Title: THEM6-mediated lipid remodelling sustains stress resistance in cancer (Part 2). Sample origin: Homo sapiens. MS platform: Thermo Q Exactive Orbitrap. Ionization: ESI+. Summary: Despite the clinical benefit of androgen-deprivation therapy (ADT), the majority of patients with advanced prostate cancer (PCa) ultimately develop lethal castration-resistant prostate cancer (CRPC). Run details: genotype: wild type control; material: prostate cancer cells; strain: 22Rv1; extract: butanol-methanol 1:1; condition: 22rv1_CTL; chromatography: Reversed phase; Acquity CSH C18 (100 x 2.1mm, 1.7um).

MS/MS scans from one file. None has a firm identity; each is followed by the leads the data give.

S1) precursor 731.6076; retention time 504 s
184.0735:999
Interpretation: Ion formula C41H84N2O6P+; adduct and structure open. Likely class: Sphingolipids. This scan alone may not settle the call. (p = 0.96).
Fragment ions: m/z 184.0735 C5H15NO4P+

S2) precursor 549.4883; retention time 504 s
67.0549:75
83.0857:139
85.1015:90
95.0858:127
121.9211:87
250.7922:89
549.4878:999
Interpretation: Best ion formula, uncertain: C35H65O4+. (p = 0.67).
Fragment ions: m/z 549.4878 C35H65O4+ (precursor); m/z 95.0858 C7H11+; m/z 85.1015 C6H13+; m/z 83.0857 C6H11+; m/z 67.0549 C5H7+

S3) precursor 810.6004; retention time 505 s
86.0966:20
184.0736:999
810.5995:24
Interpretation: Ion C46H85NO8P+, likely [M+H]+ of C46H84NO8P; structure open. (p = 0.82).
Fragment ions: m/z 810.5995 C46H85NO8P+ (precursor); m/z 184.0736 C5H15NO4P+

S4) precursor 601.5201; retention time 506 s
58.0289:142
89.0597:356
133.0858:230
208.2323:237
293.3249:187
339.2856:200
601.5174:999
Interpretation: Best ion formula, uncertain: C39H69O4+. This scan alone may not settle the call.

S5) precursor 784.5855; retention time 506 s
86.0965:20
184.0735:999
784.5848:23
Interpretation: Probably PC 36:3, C44H82NO8P, as [M+H]+. (p = 0.79).
Fragment ions: m/z 784.5848 C44H83NO8P+ (precursor); m/z 184.0735 C5H15NO4P+

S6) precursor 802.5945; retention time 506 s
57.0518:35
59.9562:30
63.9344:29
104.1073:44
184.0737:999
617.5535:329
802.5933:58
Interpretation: Best ion formula, uncertain: C44H85NO9P+. (p = 0.79).
Fragment ions: m/z 802.5933 C44H85NO9P+ (precursor); m/z 184.0737 C5H15NO4P+; m/z 104.1073 C5H14NO+

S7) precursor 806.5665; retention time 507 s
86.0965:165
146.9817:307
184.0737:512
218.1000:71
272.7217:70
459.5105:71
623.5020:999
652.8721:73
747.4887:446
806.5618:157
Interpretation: Probably PC 36:3, C44H82NO8P, as [M+Na]+. (p = 0.83).
Fragment ions: m/z 806.5618 C44H82NNaO8P+ (precursor); m/z 218.1000 C7H17NNaO5+; m/z 146.9817 C2H5NaO4P+; m/z 86.0965 C5H12N+

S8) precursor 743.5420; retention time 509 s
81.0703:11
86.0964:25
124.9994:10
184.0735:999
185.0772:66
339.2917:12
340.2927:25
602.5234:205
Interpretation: Ion formula C41H77NO8P+; adduct and structure open. Likely class: Glycerophospholipids. What was isolated is the M+1 isotope of that ion. (p = 0.96)

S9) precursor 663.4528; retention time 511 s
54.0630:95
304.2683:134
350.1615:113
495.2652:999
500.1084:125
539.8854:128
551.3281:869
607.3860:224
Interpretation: Formula: undetermined. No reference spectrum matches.

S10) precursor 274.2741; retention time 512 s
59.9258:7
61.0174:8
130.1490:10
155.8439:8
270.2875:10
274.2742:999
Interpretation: Best ion formula, uncertain: C16H36NO2+.

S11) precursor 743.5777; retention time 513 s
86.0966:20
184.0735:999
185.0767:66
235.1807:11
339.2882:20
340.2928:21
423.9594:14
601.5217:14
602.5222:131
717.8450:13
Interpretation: Probably PC O-34:3, C42H80NO7P, as [M+H]+. What was isolated is the M+1 isotope of that ion. (p = 0.80)

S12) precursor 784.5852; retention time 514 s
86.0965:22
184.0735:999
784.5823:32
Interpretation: Probably PC 36:3, C44H82NO8P, as [M+H]+. (p = 0.79).
Fragment ions: m/z 784.5823 C44H83NO8P+ (precursor); m/z 184.0735 C5H15NO4P+

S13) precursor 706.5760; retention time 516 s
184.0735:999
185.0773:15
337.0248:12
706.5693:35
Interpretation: Probably PC O-31:0, C39H80NO7P, as [M+H]+. (p = 0.81).
Fragment ions: m/z 706.5693 C39H81NO7P+ (precursor); m/z 184.0735 C5H15NO4P+

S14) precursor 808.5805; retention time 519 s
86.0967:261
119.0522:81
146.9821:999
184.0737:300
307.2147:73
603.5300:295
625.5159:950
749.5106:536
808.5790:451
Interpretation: Ion C44H84NNaO8P+, likely [M+Na]+ of C44H84NO8P; structure open. Likely class: Glycerophospholipids. (p = 0.72).
Fragment ions: m/z 808.5790 C44H84NNaO8P+ (precursor); m/z 749.5106 C41H75NaO8P+ (C3H9N lost); m/z 146.9821 C2H5NaO4P+; m/z 86.0967 C5H12N+

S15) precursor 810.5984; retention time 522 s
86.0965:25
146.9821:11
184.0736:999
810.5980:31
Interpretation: Ion C46H85NO8P+, likely [M+H]+ of C46H84NO8P; structure open. (p = 0.85).
Fragment ions: m/z 810.5980 C46H85NO8P+ (precursor); m/z 184.0736 C5H15NO4P+

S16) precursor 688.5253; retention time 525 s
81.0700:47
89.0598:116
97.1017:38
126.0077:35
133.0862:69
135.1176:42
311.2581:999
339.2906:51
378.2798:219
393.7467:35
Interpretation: Ion C38H75NO7P+, likely [M+H]+ of C38H74NO7P; structure open. This scan alone may not settle the call. (p = 0.73).
Fragment ions: m/z 378.2798 C26H36NO+; m/z 339.2906 C21H39O3+; m/z 311.2581 C19H35O3+; m/z 135.1176 C10H15+; m/z 81.0700 C6H9+

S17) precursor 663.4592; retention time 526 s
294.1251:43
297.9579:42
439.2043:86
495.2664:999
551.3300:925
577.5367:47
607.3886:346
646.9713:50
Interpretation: [M+H]+ of C42H63O4P, probably Tris(2,4-di-tert-butylphenyl)phosphate, CC(C)(C)c1ccc(OP(=O)(Oc2ccc(C(C)(C)C)cc2C(C)(C)C)Oc2ccc(C(C)(C)C)cc2C(C)(C)C)c(C(C)(C)C)c1. Likely class: Organic phosphoric acids and derivatives. (p = 0.80).
Fragment ions: m/z 551.3300 C34H48O4P+; m/z 495.2664 C30H40O4P+; m/z 439.2043 C26H32O4P+
Possible structures for C42H63O4P [M+H]+ (probability): Tris(2,4-di-tert-butylphenyl)phosphate, CC(C)(C)c1ccc(OP(=O)(Oc2ccc(C(C)(C)C)cc2C(C)(C)C)Oc2ccc(C(C)(C)C)cc2C(C)(C)C)c(C(C)(C)C)c1 0.80; tris(3,5-ditert-butylphenyl) phosphate, CC(C)(C)c1cc(OP(=O)(Oc2cc(C(C)(C)C)cc(C(C)(C)C)c2)Oc2cc(C(C)(C)C)cc(C(C)(C)C)c2)cc(C(C)(C)C)c1 0.04; none of these 0.16

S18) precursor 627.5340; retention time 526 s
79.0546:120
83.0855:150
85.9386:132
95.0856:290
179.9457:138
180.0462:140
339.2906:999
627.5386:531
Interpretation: Fragments with one fitting formula: 95.0856 C7H11+, 83.0855 C6H11+, 79.0546 C6H7+. Tentative formulas, best first: C41H71O4+ (67% of fragment height). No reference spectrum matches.

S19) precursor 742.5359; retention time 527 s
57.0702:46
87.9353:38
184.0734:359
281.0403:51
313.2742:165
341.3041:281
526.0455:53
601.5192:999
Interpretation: Best ion formula, uncertain: C41H77NO8P+. Likely class: Glycerophospholipids. (p = 0.82).
Fragment ions: m/z 601.5192 C39H69O4+; m/z 341.3041 C21H41O3+; m/z 313.2742 C19H37O3+; m/z 184.0734 C5H15NO4P+; m/z 57.0702 C4H9+

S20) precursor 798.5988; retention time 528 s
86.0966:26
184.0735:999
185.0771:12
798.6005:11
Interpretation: Best ion formula, uncertain: C45H85NO8P+.
Fragment ions: m/z 798.6005 C45H85NO8P+ (precursor); m/z 184.0735 C5H15NO4P+

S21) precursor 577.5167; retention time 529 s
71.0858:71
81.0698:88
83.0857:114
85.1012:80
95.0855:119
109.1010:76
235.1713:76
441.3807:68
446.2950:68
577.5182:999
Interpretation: Tentatively the lipid MG 32:0 (C35H70O4, [M+Na]+). (p = 0.51).
Fragment ions: m/z 577.5182 C35H70NaO4+ (precursor); m/z 109.1010 C8H13+; m/z 95.0855 C7H11+; m/z 85.1012 C6H13+; m/z 83.0857 C6H11+; m/z 81.0698 C6H9+; m/z 71.0858 C5H11+

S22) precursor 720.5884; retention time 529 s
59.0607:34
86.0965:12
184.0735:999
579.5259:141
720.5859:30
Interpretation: Ion C40H83NO7P+, likely [M+H]+ of C40H82NO7P; structure open. Likely class: Glycerophospholipids. This scan alone may not settle the call. (p = 0.72).
Fragment ions: m/z 720.5859 C40H83NO7P+ (precursor); m/z 184.0735 C5H15NO4P+

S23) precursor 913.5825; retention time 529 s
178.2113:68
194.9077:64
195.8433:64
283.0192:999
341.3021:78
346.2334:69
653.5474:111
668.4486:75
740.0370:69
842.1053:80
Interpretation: Probably PI 38:2, C47H87O13P, as [M+Na]+. This ion alone may not settle the call. (p = 0.76).
Fragment ions: m/z 283.0192 C6H13NaO9P+

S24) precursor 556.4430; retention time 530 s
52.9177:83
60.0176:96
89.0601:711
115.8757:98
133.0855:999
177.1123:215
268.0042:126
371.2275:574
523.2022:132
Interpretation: [M+NH4]+ of C28H58O9; probably Octaethylene glycol monododecyl ether, CCCCCCCCCCCCOCCOCCOCCOCCOCCOCCOCCOCCO or a near isomer. Likely class: Organooxygen compounds. (p = 0.74).
Fragment ions: m/z 371.2275 C16H35O9+; m/z 177.1123 C8H17O4+; m/z 133.0855 C6H13O3+; m/z 89.0601 C4H9O2+
Possible structures for C28H58O9 [M+NH4]+ (probability): Octaethylene glycol monododecyl ether, CCCCCCCCCCCCOCCOCCOCCOCCOCCOCCOCCOCCO 0.74; none of these 0.26

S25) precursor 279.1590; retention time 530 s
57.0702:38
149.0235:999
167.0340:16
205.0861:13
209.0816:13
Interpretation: Ion C16H23O4+, likely [M+H]+ of C16H22O4; structure open. (p = 0.81).
Fragment ions: m/z 149.0235 C8H5O3+
Possible structures for C16H22O4 [M+H]+ (probability): Dibutyl phthalate, CCCCOC(=O)c1ccccc1C(=O)OCCCC 0.47; Octyl hydrogen phthalate, CCCCCCCCOC(=O)c1ccccc1C(=O)O 0.12; Diisobutyl phthalate, CC(C)COC(=O)c1ccccc1C(=O)OCC(C)C 0.06; Butyl isobutyl phthalate, CCCCOC(=O)c1ccccc1C(=O)OCC(C)C 0.05; none of these 0.30

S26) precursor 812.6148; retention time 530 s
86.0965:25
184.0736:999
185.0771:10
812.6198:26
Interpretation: Best ion formula, uncertain: C46H87NO8P+. (p = 0.68).
Fragment ions: m/z 812.6198 C46H87NO8P+ (precursor); m/z 184.0736 C5H15NO4P+

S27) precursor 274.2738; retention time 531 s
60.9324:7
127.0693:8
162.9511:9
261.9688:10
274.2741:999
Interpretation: Best ion formula, uncertain: C16H36NO2+.

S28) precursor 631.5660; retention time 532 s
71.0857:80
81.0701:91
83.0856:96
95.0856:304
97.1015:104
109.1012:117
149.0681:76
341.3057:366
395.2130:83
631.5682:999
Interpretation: Best ion formula, uncertain: C41H75O4+.
Fragment ions: m/z 631.5682 C41H75O4+ (precursor); m/z 341.3057 C21H41O3+; m/z 109.1012 C8H13+; m/z 97.1015 C7H13+; m/z 95.0856 C7H11+; m/z 83.0856 C6H11+; m/z 81.0701 C6H9+; m/z 71.0857 C5H11+

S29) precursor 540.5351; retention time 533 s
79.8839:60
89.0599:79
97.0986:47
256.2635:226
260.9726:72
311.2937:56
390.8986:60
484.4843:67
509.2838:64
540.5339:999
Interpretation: Best ion formula, uncertain: C34H70NO3+. (p = 0.86).
Fragment ions: m/z 540.5339 C34H70NO3+ (precursor); m/z 311.2937 C20H39O2+; m/z 256.2635 C16H34NO+

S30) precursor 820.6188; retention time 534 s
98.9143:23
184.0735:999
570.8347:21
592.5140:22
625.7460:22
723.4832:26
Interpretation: Best ion formula, uncertain: C43H87N3O9P+. (p = 0.59).
Fragment ions: m/z 184.0735 C5H15NO4P+
Possible structures for C43H83N2O9P [M+NH4]+ (probability): SM(d18:0/PGE1), CCCCCCCCCCCCCCCC(O)C(COP(=O)([O-])OCC[N+](C)(C)C)NC(=O)CCCCCCC1C(=O)CC(O)C1C=CC(O)CCCCC 0.17; none of these 0.83
